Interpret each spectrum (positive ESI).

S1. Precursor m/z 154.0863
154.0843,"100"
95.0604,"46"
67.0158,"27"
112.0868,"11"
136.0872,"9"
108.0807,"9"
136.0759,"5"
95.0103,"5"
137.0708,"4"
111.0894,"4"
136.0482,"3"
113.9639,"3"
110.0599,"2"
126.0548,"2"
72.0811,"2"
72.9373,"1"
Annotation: Neutral losses: H2O to 136.0759, CH2O2 to 108.0807. Fragments with one fitting formula: 136.0759 C8H10NO+, 112.0868 C5H10N3+, 108.0807 C7H10N+, 95.0604 C5H7N2+. RT = 0.3 min

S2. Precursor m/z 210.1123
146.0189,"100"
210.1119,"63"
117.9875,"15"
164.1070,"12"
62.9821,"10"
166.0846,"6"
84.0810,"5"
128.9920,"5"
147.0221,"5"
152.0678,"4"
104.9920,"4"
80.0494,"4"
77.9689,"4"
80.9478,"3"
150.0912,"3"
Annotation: Composition C11H16NO3+; not identified further. A better scan would help confirm this. RT = 0.3 min

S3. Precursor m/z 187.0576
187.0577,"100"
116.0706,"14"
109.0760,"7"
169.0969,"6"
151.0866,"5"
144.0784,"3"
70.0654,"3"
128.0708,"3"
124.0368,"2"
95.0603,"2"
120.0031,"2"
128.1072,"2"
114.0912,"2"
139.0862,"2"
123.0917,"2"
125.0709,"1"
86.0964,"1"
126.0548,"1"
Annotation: Fragments with one fitting formula: 95.0603 C5H7N2+. RT = 0.3 min

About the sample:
Organism: Homo sapiens
Acquired on: Q Exactive
Study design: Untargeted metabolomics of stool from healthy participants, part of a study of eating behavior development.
Clinical group: healthy
Extract: ethanol-water (9:1)
Method: C18 RP-UHPLC, Q Exactive, positive mode
Material: stool
Data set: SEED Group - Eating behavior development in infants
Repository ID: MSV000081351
